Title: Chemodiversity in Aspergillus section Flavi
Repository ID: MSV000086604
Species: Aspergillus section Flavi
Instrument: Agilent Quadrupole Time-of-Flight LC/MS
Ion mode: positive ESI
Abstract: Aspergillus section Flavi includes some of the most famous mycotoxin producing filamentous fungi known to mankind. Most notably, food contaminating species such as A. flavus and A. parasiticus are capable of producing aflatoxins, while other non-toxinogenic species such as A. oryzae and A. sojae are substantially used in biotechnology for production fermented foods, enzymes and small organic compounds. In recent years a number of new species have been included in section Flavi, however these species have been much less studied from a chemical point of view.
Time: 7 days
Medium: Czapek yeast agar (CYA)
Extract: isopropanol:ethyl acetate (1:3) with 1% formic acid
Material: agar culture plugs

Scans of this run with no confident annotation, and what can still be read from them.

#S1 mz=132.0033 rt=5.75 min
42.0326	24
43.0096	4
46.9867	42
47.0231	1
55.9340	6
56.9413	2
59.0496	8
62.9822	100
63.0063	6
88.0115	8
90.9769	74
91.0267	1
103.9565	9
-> Reads as inorganic or metal-containing ion. Confidence 0.80.

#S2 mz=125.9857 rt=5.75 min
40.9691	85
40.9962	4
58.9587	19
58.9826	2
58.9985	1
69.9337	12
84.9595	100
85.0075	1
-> Reads as inorganic or metal-containing ion. Confidence 0.80.

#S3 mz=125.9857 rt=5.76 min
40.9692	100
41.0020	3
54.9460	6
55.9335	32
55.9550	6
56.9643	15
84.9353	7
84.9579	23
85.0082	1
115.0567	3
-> Reads as inorganic or metal-containing ion. Confidence 0.80.

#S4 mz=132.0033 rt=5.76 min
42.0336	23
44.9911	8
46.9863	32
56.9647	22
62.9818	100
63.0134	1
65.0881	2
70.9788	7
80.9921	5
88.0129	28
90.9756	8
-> Reads as inorganic or metal-containing ion. Confidence 0.80.

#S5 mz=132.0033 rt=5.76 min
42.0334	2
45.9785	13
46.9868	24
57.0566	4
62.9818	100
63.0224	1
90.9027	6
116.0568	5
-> Reads as inorganic or metal-containing ion. Confidence 0.80.

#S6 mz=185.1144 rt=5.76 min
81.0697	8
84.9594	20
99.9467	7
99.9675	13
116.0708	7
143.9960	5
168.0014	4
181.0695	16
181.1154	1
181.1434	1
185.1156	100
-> Reads as inorganic or metal-containing ion. This scan alone may not settle the call. Confidence 0.78.

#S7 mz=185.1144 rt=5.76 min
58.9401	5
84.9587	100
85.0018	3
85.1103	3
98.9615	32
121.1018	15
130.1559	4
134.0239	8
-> Reads as inorganic or metal-containing ion. Confidence 0.80.

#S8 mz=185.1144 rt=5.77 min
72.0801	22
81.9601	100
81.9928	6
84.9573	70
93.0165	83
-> Reads as inorganic or metal-containing ion. This scan alone may not settle the call. Confidence 0.78.

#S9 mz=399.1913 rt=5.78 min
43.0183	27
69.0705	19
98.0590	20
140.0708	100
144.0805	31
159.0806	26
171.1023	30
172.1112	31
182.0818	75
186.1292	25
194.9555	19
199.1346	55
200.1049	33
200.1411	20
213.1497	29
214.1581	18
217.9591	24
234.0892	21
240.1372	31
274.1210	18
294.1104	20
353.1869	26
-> Mass differences fit CH2O2 to 353.1869. Assigned ions: 182.0818 C9H12NO3+, 140.0708 C7H10NO2+. Tentative composition C22H27N2O5+. Confidence 0.66.

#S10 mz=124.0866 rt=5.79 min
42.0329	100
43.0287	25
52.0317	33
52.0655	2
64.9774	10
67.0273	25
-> C6H10N3+; most likely C6H9N3 as [M+H]+. No structure assigned. This scan alone may not settle the call. Confidence 0.76.
Possible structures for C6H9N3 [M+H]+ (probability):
0.25 2-amino-4,6-dimethylpyrimidine, Cc1cc(C)nc(N)n1
0.07 2,5-dimethylpyrimidin-4-amine, Cc1ncc(C)c(N)n1
0.68 something else

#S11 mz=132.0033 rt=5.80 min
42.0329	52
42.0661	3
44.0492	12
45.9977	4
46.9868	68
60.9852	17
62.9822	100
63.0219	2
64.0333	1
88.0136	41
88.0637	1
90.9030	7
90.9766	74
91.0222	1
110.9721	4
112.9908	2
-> Reads as inorganic or metal-containing ion. Confidence 0.80.

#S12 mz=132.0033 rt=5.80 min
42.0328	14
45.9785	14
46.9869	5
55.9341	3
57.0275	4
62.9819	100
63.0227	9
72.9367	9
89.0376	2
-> Reads as inorganic or metal-containing ion. Confidence 0.80.

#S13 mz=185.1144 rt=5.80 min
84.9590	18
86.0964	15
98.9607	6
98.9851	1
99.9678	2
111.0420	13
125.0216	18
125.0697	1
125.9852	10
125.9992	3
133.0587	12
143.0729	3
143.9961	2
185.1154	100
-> Reads as inorganic or metal-containing ion. This scan alone may not settle the call. Confidence 0.78.

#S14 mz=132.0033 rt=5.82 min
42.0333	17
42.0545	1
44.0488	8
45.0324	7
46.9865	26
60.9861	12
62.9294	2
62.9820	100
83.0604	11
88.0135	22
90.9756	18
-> Reads as inorganic or metal-containing ion. Confidence 0.80.

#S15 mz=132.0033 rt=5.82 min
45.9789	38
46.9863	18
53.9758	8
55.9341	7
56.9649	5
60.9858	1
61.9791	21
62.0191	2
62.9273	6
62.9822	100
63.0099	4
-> Reads as inorganic or metal-containing ion. Confidence 0.80.

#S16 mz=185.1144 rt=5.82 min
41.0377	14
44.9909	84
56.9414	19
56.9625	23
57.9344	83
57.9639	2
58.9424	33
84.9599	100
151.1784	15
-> Reads as inorganic or metal-containing ion. This scan alone may not settle the call. Confidence 0.77.

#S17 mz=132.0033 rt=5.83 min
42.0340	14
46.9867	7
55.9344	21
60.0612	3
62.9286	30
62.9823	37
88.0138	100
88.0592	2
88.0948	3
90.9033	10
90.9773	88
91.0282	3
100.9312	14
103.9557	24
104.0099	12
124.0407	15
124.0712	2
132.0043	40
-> Reads as salt cluster ion (C3H4NO2Na2+). This scan alone may not settle the call. Confidence 0.95.

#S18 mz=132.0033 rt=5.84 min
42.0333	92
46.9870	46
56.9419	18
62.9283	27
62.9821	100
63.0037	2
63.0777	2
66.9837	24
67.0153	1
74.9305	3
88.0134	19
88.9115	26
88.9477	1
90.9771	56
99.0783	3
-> Reads as inorganic or metal-containing ion. Confidence 0.80.

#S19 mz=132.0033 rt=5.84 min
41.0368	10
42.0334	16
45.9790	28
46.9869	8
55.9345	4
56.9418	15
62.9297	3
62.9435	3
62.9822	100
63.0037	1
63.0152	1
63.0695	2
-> Reads as inorganic or metal-containing ion. Confidence 0.80.

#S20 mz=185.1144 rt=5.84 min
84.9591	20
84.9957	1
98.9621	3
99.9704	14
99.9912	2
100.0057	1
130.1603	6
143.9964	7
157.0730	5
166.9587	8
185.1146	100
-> Reads as inorganic or metal-containing ion. This scan alone may not settle the call. Confidence 0.78.

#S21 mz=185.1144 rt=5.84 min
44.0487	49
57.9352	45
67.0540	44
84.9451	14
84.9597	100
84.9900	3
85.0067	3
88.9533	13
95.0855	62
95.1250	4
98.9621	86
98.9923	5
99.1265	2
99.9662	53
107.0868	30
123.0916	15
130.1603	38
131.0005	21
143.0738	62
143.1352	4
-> Reads as inorganic or metal-containing ion. This scan alone may not settle the call. Confidence 0.78.

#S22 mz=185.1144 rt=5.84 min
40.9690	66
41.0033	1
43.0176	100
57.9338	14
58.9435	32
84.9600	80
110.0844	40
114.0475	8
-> Reads as inorganic or metal-containing ion. This scan alone may not settle the call. Confidence 0.77.
